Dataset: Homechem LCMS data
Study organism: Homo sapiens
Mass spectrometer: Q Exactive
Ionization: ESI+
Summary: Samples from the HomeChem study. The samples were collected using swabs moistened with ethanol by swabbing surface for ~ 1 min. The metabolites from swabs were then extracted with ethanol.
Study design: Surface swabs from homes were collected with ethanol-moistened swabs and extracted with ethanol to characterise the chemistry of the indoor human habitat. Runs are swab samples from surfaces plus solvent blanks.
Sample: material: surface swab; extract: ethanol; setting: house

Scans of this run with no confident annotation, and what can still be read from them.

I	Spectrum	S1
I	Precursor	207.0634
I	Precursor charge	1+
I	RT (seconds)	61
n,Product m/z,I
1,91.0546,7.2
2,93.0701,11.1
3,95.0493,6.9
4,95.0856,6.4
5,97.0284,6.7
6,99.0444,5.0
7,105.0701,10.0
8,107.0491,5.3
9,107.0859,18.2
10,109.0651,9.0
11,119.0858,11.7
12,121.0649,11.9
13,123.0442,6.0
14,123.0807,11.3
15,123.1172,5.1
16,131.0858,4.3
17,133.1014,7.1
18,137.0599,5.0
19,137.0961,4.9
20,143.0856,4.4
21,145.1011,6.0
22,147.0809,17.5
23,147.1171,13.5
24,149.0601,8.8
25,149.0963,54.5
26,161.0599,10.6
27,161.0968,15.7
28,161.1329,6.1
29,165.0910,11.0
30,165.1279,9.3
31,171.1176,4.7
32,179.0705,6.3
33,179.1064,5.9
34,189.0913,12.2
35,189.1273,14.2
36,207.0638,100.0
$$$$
Best ion formula, uncertain: C9H12NaO4+. This ion alone may not settle the call.

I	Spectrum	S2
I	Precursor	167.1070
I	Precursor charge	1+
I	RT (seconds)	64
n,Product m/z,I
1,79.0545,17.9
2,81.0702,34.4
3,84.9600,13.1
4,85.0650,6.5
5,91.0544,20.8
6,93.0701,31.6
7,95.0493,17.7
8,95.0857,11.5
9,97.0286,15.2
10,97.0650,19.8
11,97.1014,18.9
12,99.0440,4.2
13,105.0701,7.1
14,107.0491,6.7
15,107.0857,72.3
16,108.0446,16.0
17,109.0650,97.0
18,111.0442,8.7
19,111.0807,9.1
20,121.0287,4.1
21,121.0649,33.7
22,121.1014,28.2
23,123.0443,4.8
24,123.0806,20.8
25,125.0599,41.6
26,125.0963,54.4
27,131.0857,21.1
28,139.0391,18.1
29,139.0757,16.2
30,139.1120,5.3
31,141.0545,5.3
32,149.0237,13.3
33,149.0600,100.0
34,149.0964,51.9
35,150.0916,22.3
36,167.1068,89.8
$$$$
Ion C10H15O2+, likely [M+H]+ of C10H14O2; structure open.
Peaks:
167.1068: precursor
149.0964: C10H13O+ (H2O lost)
139.1120: C9H15O+ (CO lost)
139.0757: C8H11O2+ (C2H4 lost)
131.0857: C10H11+ (2 H2O lost)
125.0599: C7H9O2+ (C3H6 lost)
123.0443: C7H7O2+ (C3H8 lost)
121.0649: C8H9O+ (C2H6O lost)
111.0807: C7H11O+ (C3H4O lost)
111.0442: C6H7O2+ (C4H8 lost)
109.0650: C7H9O+ (C3H6O lost)
107.0857: C8H11+ (C2H4O2 lost)
107.0491: C7H7O+ (C3H8O lost)
105.0701: C8H9+ (C2H6O2 lost)
99.0440: C5H7O2+ (C5H8 lost)
97.1014: C7H13+ (C3H2O2 lost)
97.0650: C6H9O+ (C4H6O lost)
97.0286: C5H5O2+ (C5H10 lost)
95.0857: C7H11+ (C3H4O2 lost)
95.0493: C6H7O+ (C4H8O lost)
93.0701: C7H9+ (C3H6O2 lost)
91.0544: C7H7+ (C3H8O2 lost)
85.0650: C5H9O+ (C5H6O lost)
81.0702: C6H9+ (C4H6O2 lost)
79.0545: C6H7+ (C4H8O2 lost)

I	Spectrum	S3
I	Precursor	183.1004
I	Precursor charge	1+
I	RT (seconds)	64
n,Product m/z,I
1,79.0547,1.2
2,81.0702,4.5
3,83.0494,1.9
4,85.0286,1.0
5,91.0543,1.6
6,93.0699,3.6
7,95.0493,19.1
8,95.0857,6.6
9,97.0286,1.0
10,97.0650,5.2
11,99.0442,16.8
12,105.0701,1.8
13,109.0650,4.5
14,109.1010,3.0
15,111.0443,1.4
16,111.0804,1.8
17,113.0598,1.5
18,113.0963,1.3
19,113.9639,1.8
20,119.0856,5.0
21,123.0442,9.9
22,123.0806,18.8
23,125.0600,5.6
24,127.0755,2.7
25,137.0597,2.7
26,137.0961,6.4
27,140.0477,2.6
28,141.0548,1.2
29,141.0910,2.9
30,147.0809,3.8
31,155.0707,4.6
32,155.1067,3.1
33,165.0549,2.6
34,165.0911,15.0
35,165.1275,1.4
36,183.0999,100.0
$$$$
Mass differences fit C2H2O3 to 109.1010. By mass alone: 155.0707 C8H11O3+, 141.0548 C7H9O3+, 127.0755 C7H11O2+, 125.0600 C7H9O2+, 123.0442 C7H7O2+, 119.0856 C9H11+, 113.0963 C7H13O+, 113.0598 C6H9O2+, 111.0443 C6H7O2+, 109.1010 C8H13+, 109.0650 C7H9O+, 105.0701 C8H9+, 99.0442 C5H7O2+, 97.0650 C6H9O+, 97.0286 C5H5O2+, 95.0857 C7H11+, 95.0493 C6H7O+, 93.0699 C7H9+, 91.0543 C7H7+, 85.0286 C4H5O2+, 83.0494 C5H7O+, 81.0702 C6H9+, 79.0547 C6H7+. No confident formula. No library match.

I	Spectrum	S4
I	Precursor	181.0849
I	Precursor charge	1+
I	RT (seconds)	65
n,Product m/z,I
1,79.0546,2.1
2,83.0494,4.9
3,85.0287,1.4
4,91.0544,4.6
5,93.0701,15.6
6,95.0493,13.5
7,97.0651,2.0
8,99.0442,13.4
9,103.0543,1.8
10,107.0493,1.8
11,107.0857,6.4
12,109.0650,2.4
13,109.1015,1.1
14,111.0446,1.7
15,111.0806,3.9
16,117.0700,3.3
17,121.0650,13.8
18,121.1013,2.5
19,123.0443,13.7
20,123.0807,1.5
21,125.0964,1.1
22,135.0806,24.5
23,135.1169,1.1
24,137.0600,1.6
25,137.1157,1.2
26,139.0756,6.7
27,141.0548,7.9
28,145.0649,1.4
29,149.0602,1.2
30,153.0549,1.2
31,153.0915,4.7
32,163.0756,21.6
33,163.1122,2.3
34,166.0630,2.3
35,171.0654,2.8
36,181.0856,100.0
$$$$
By mass alone: 141.0548 C7H9O3+, 123.0443 C7H7O2+, 121.0650 C8H9O+, 117.0700 C9H9+, 111.0806 C7H11O+, 111.0446 C6H7O2+, 109.0650 C7H9O+, 107.0857 C8H11+, 107.0493 C7H7O+, 103.0543 C8H7+, 99.0442 C5H7O2+, 97.0651 C6H9O+, 95.0493 C6H7O+, 93.0701 C7H9+, 91.0544 C7H7+, 85.0287 C4H5O2+, 83.0494 C5H7O+, 79.0546 C6H7+. Possible markers: 91.0544 (benzyl or tropylium). No confident formula. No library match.

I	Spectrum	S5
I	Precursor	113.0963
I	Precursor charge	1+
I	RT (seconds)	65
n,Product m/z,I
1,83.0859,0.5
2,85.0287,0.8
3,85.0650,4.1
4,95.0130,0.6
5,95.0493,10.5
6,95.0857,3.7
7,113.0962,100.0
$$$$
Ion C7H13O+, likely [M+H]+ of C7H12O; structure open.

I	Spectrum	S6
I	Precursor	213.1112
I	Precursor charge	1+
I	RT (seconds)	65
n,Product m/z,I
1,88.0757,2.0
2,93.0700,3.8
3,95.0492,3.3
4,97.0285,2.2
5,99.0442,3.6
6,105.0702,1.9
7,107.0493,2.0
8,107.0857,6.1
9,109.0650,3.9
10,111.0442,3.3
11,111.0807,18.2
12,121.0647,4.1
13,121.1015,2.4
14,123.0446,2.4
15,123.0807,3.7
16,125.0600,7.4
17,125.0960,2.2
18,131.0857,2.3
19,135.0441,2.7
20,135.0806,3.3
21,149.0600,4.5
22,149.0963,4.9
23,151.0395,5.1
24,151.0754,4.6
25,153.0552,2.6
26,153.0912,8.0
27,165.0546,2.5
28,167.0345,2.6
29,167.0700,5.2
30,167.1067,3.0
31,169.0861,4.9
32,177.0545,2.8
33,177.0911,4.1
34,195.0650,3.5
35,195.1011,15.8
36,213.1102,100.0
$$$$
Ion C9H18NaO4+, likely [M+Na]+ of C9H18O4; structure open. A better scan would help confirm this.
Peaks:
213.1102: precursor
153.0912: C9H13O2+ (H5NaO2 lost)
125.0600: C7H9O2+ (C2H9NaO2 lost)
121.0647: C8H9O+ (CH9NaO3 lost)
111.0807: C7H11O+
111.0442: C6H7O2+
109.0650: C7H9O+
107.0857: C8H11+
107.0493: C7H7O+
105.0702: C8H9+
99.0442: C5H7O2+
97.0285: C5H5O2+
95.0492: C6H7O+
93.0700: C7H9+

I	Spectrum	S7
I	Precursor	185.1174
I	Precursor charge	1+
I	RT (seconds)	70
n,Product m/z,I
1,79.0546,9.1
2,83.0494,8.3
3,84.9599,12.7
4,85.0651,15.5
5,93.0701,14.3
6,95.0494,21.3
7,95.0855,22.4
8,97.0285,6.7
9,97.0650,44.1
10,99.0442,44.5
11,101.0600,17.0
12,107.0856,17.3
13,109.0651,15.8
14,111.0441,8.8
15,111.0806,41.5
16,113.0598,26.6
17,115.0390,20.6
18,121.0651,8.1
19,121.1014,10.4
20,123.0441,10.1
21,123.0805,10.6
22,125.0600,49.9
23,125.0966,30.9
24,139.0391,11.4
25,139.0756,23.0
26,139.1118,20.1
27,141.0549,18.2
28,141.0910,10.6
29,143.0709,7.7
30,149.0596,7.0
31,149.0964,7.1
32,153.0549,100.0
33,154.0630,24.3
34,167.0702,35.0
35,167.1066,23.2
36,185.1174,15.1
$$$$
Ion C10H17O3+, likely [M+H]+ of C10H16O3; structure open.
Peaks:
185.1174: precursor
167.1066: C10H15O2+ (H2O lost)
149.0964: C10H13O+ (2 H2O lost)
143.0709: C7H11O3+ (C3H6 lost)
141.0910: C8H13O2+ (C2H4O lost)
141.0549: C7H9O3+ (C3H8 lost)
139.1118: C9H15O+ (CH2O2 lost)
139.0756: C8H11O2+ (C2H6O lost)
125.0600: C7H9O2+ (C3H8O lost)
123.0441: C7H7O2+ (C3H10O lost)
121.0651: C8H9O+ (C2H8O2 lost)
115.0390: C5H7O3+ (C5H10 lost)
113.0598: C6H9O2+ (C4H8O lost)
111.0806: C7H11O+ (C3H6O2 lost)
111.0441: C6H7O2+ (C4H10O lost)
109.0651: C7H9O+ (C3H8O2 lost)
107.0856: C8H11+ (C2H6O3 lost)
101.0600: C5H9O2+ (C5H8O lost)
99.0442: C5H7O2+ (C5H10O lost)
97.0650: C6H9O+ (C4H8O2 lost)
97.0285: C5H5O2+ (C5H12O lost)
95.0855: C7H11+ (C3H6O3 lost)
95.0494: C6H7O+ (C4H10O2 lost)
93.0701: C7H9+ (C3H8O3 lost)
85.0651: C5H9O+
83.0494: C5H7O+
79.0546: C6H7+

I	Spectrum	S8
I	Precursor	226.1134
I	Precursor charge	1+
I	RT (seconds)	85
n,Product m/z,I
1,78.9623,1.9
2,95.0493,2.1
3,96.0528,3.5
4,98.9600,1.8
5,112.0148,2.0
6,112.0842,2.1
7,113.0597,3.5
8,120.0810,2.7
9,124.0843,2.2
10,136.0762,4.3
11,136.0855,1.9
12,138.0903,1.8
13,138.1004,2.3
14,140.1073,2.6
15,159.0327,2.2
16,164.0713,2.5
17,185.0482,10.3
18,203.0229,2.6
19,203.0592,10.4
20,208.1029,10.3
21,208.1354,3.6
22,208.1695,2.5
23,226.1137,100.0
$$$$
Mass differences fit H2O to 208.1029. No confident formula. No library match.

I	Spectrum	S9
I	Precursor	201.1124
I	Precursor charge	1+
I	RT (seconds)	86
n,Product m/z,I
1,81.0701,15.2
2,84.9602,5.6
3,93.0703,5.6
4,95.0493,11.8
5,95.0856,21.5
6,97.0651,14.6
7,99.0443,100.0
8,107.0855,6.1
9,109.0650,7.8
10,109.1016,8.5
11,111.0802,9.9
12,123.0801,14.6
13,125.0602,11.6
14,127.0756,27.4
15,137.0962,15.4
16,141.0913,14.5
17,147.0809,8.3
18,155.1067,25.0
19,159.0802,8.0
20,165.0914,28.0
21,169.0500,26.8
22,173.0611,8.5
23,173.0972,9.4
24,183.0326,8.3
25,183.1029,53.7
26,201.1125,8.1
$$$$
Ion C10H17O4+, likely [M+H]+ of C10H16O4; structure open.
Ranked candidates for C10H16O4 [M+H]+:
6,9-dioxo-decanoic acid, CC(=O)CCC(=O)CCCCC(=O)O 0.31
not listed 0.69
Peaks:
201.1125: precursor
165.0914: C10H13O2+ (2 H2O lost)
155.1067: C9H15O2+ (CH2O2 lost)
147.0809: C10H11O+ (3 H2O lost)
141.0913: C8H13O2+ (C2H4O2 lost)
137.0962: C9H13O+ (CH2O2 + H2O lost)
127.0756: C7H11O2+ (C3H6O2 lost)
125.0602: C7H9O2+ (C3H8O2 lost)
111.0802: C7H11O+ (C3H6O3 lost)
109.1016: C8H13+ (C2H4O4 lost)
109.0650: C7H9O+ (C3H8O3 lost)
107.0855: C8H11+ (C2H6O4 lost)
99.0443: C5H7O2+
97.0651: C6H9O+
95.0856: C7H11+
95.0493: C6H7O+
93.0703: C7H9+
81.0701: C6H9+

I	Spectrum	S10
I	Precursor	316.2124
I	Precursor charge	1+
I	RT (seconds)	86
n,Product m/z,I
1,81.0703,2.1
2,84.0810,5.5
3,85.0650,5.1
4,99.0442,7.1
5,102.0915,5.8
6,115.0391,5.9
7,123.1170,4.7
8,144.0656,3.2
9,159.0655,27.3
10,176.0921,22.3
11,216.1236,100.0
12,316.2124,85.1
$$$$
[M+H]+ of C16H29NO5; best candidate, uncertain: COC(=O)CCC(=O)OCCN1C(C)(C)CC(O)CC1(C)C.
Ranked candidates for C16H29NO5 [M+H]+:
COC(=O)CCC(=O)OCCN1C(C)(C)CC(O)CC1(C)C 0.66
C=C(CC(=O)OC)OOCCN1C(C)(C)CC(O)CC1(C)C 0.06
COC(=O)CCC(=O)OCCN1C(C)(C)CCC(O)C1(C)C 0.03
not listed 0.25
Peaks:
316.2124: precursor
216.1236: C10H18NO4+
176.0921: C7H14NO4+
159.0655: C7H11O4+
123.1170: C9H15+
115.0391: C5H7O3+
102.0915: C5H12NO+
99.0442: C5H7O2+
85.0650: C5H9O+
84.0810: C5H10N+

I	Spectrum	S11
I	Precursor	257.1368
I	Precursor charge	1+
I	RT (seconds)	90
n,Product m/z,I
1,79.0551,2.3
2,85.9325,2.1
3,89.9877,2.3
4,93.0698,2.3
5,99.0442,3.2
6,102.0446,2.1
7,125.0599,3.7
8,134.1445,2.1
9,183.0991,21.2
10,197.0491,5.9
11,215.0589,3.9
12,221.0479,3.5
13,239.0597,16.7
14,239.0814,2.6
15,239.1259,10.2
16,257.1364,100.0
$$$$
Best ion formula, uncertain: C11H22NaO5+.
Peaks:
257.1364: precursor
239.1259: C11H20NaO4+ (H2O lost)
183.0991: C8H16NaO3+ (C3H6O2 lost)
125.0599: C7H9O2+
99.0442: C5H7O2+
93.0698: C7H9+
79.0551: C6H7+

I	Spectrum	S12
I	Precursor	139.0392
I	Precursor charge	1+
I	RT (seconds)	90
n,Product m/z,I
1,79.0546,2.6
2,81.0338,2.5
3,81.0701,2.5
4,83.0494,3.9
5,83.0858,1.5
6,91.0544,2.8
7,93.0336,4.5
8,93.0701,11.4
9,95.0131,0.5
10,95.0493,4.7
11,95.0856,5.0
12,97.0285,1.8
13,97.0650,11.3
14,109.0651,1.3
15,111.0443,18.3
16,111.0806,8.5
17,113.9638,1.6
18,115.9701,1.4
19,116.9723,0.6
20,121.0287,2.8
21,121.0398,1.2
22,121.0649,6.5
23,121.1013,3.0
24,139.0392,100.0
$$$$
Ion formula C7H7O3+; adduct and structure open.

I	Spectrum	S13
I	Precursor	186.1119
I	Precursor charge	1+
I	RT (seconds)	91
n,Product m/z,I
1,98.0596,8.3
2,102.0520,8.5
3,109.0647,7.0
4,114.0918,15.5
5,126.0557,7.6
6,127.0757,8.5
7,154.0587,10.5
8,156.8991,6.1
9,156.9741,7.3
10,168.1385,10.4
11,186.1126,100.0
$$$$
Ion C9H16NO3+, likely [M+H]+ of C9H15NO3; structure open.
Peaks:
186.1126: precursor
127.0757: C7H11O2+ (C2H5NO lost)
126.0557: C6H8NO2+ (C3H8O lost)
114.0918: C6H12NO+ (C3H4O2 lost)
109.0647: C7H9O+ (C2H7NO2 lost)
98.0596: C5H8NO+ (C4H8O2 lost)

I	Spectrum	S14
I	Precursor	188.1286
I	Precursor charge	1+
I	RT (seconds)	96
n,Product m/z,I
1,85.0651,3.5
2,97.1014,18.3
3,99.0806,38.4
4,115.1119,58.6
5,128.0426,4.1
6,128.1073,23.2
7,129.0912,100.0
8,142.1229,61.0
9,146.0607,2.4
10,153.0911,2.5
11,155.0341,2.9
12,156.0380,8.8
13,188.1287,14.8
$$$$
[M+H]+ of C9H17NO3; best candidate, uncertain: 2-amino-4-oxononanoic acid, CCCCCC(=O)CC(N)C(=O)O. Likely class: Carboxylic acids and derivatives.
Ranked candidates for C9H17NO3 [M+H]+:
2-amino-4-oxononanoic acid, CCCCCC(=O)CC(N)C(=O)O 0.52
not listed 0.48
Peaks:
188.1287: precursor
142.1229: C8H16NO+ (CH2O2 lost)
129.0912: C7H13O2+ (C2H5NO lost)
128.1073: C7H14NO+ (C2H4O2 lost)
115.1119: C7H15O+ (C2H3NO2 lost)
99.0806: C6H11O+ (C3H7NO2 lost)
97.1014: C7H13+ (C2H5NO3 lost)

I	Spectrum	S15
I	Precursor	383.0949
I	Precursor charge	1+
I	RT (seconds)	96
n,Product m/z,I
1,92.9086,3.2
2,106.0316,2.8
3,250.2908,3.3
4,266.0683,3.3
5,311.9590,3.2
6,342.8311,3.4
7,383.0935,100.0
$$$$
Best ion formula, uncertain: C15H20NaO10+. A better scan would help confirm this.
